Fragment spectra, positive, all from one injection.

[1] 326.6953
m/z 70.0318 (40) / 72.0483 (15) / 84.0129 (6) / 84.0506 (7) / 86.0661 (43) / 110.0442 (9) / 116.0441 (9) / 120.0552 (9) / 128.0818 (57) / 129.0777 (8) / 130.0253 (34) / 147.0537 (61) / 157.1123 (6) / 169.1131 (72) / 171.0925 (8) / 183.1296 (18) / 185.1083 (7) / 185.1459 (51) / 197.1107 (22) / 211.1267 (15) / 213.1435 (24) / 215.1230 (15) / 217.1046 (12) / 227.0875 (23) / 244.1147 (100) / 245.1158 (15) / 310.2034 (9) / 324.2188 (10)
Small ions: 120.0552 C6H6N3+. RT 2.7 min.

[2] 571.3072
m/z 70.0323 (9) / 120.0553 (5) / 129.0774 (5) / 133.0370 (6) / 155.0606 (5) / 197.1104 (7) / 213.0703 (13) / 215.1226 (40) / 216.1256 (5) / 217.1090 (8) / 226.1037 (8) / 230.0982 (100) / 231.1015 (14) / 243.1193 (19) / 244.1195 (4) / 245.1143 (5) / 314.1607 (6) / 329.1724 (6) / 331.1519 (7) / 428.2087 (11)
Small ions: 155.0606 C10H7N2+, 120.0553 C6H6N3+. RT 2.4 min.

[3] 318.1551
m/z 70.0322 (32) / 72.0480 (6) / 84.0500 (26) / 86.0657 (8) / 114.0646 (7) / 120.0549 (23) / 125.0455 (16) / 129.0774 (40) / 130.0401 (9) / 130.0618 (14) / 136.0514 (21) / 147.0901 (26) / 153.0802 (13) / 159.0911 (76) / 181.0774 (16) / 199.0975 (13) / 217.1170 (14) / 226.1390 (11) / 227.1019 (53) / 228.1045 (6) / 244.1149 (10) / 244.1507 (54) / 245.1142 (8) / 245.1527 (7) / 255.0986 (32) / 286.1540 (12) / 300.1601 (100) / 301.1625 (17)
Small ions: 130.0401 C7H4N3+. RT 2.2 min.

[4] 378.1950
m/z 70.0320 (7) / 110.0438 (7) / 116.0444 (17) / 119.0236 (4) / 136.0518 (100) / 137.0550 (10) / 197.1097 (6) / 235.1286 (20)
Likely magnesium adduct ion: MgC11H31N4O7Na+. RT 1.9 min.

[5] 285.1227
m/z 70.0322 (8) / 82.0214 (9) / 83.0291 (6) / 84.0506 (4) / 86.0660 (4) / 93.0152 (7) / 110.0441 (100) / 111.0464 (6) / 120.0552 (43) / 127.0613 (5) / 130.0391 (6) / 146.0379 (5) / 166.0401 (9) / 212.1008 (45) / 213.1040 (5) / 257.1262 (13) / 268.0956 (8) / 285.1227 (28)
Mass differences fit CO to 257.1262. Small ions: 120.0552 C6H6N3+. RT 0.9 min.

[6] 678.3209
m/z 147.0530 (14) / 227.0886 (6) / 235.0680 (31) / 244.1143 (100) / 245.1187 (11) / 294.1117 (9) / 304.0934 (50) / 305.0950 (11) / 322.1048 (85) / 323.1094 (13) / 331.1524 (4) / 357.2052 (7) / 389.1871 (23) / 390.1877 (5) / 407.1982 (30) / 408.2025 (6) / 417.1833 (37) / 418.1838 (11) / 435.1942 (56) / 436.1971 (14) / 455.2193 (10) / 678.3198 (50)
Ranked ion formulas (unconfirmed): C37H48N3O7S+ (score 0.13, explains 100%). RT 2.0 min.

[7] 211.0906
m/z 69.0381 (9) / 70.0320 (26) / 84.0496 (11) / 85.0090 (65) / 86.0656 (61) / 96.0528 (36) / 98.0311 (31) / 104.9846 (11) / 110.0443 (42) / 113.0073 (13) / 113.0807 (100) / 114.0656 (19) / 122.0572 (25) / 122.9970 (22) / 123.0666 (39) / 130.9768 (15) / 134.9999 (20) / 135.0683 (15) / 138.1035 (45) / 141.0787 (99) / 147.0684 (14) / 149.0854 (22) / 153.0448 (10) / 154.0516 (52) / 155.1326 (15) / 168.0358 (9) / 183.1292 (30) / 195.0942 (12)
No annotation. RT 0.7 min.

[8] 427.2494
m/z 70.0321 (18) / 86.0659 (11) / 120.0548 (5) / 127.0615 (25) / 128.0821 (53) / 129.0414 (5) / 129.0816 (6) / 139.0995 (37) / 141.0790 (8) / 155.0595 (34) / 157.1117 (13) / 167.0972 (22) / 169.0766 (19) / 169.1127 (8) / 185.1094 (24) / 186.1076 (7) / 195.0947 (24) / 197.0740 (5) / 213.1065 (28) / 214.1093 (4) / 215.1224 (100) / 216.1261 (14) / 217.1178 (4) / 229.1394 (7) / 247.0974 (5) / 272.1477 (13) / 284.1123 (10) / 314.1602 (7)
Small ions: 169.0766 C11H9N2+, 128.0821 C5H10N3O+. RT 2.7 min.

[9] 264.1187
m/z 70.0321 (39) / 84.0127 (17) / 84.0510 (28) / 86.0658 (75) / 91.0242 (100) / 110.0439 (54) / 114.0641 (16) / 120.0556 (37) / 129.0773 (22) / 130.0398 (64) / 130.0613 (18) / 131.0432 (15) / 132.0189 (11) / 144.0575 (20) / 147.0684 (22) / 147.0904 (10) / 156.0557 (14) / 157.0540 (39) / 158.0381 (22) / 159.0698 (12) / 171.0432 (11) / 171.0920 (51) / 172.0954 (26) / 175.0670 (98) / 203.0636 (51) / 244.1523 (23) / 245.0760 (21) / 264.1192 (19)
Small ions: 171.0920 C11H11N2+. RT 1.0 min.

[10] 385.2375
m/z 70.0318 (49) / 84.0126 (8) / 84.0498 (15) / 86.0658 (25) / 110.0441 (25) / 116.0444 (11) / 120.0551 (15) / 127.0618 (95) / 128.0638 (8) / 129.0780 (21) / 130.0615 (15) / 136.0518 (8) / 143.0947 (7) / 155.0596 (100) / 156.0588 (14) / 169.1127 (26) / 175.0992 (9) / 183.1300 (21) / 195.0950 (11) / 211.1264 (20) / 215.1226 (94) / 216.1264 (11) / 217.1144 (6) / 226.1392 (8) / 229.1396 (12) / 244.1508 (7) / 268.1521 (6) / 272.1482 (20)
Small ions: 120.0551 C6H6N3+. RT 2.6 min.

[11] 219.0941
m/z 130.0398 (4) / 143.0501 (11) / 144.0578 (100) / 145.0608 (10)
Reads as inorganic or metal-containing ion. This scan alone may not settle the call. RT 1.5 min.

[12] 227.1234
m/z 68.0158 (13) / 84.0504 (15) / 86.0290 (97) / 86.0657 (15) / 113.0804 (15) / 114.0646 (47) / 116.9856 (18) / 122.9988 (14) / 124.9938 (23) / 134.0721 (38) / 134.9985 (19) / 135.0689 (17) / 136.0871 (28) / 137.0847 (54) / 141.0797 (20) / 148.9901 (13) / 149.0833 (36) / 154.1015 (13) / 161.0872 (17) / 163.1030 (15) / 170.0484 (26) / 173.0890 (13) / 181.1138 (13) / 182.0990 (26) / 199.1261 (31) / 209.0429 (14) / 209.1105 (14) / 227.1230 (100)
No annotation. RT 1.4 min.

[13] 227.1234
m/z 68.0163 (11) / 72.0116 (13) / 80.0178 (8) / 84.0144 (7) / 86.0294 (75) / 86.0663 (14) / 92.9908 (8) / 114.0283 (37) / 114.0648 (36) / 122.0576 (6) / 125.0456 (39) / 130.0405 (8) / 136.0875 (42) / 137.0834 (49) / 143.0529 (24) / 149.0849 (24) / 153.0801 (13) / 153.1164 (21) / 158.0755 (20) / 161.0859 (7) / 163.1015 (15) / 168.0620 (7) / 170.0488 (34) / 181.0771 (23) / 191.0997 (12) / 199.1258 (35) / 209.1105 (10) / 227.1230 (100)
No annotation. RT 1.9 min.

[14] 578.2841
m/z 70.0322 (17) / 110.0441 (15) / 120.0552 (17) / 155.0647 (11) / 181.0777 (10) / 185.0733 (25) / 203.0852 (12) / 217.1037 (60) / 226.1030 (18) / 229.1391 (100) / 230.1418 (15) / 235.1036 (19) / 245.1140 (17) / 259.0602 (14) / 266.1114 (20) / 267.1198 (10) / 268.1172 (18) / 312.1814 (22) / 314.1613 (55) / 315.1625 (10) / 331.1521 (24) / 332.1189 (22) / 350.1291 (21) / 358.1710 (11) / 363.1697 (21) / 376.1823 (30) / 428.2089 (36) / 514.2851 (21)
Small ions: 120.0552 C6H6N3+. RT 2.3 min.

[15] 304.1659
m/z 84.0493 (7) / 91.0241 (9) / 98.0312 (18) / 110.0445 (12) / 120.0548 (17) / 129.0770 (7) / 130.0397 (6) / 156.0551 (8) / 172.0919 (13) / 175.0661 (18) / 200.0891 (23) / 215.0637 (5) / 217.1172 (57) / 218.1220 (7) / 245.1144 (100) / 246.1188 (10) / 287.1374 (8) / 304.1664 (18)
Likely magnesium adduct ion: MgC14H29O3Cl+. RT 1.0 min.

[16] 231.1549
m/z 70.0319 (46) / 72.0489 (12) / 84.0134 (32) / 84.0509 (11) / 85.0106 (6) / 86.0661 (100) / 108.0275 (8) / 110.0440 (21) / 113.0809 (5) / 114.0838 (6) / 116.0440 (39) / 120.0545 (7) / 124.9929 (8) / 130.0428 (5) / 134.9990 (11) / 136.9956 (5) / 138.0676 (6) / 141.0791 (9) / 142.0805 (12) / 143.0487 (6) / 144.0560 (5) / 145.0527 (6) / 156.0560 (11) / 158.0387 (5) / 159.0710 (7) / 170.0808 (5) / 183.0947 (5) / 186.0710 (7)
Unassigned. RT 0.8 min.

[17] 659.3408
m/z 70.0318 (15) / 120.0549 (17) "C6H6N3+" / 141.0787 (22) / 155.0598 (7) "C10H7N2+" / 169.0766 (42) "C11H9N2+" / 183.1303 (12) / 199.0905 (23) / 211.1271 (8) / 217.1171 (13) / 226.1035 (7) "C6H16N3O6+" / 227.0872 (51) "C6H15N2O7+" / 228.0897 (6) / 229.1025 (15) "C6H17N2O7+" / 229.1388 (18) / 230.1005 (5) / 233.1136 (5) / 244.1147 (10) "C6H18N3O7+" / 245.1109 (15) "C8H15N5O4+•" / 247.1152 (8) "C7H15N6O4+" / 298.1430 (7) "C18H20NO3+" / 316.1552 (9) / 326.1615 (8) "C17H20N5O2+" / 326.1966 (5) / 344.1731 (100) "C19H24N2O4+•" / 345.1757 (17) / 358.1889 (5) / 491.2489 (14) "C24H35N4O7+" / 659.3408 (28) "C32H47N6O9+ (precursor)"
Ion formula probably C32H47N6O9+. This spectrum alone may not be enough to confirm it. RT 3.0 min.
Structure candidates for C32H46N6O9 [M+H]+, most likely first: CC(N)C(=O)N1CCCC1C(=O)NC(Cc1ccccc1)C(=O)N1CCCC1C(=O)NC(CCC(=O)O)C(=O)NC(C(=O)O)C(C)C (in silico) 0.17; not listed 0.83

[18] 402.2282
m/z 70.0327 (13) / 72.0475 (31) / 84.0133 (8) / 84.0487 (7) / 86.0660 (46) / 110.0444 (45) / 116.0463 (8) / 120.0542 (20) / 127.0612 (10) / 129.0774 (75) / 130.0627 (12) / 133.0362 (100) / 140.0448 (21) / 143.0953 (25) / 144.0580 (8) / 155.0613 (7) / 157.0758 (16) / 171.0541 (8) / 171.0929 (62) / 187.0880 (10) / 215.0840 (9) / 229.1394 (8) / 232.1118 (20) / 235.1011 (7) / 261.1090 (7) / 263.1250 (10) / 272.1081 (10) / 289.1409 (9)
Small ions: 157.0758 C10H9N2+. RT 1.3 min.

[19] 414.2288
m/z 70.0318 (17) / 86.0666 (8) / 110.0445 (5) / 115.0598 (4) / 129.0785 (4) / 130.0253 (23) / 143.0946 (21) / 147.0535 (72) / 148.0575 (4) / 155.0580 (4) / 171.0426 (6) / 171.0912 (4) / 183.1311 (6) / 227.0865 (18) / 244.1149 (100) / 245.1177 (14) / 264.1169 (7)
Likely magnesium adduct ion: MgC18H36N3O4S+. RT 1.2 min.

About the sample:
Sample origin: Staphylococcus sp.
MS platform: impact HD
Preparation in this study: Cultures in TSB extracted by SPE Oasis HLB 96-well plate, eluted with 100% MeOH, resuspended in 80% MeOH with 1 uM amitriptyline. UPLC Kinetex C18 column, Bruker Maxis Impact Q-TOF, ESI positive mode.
Sample metadata: medium: TSB; extract: SPE HLB, 100% MeOH elution; setting: human skin isolate; material: culture extract of skin isolate
Data set: Human Skin Microbiome Isolates
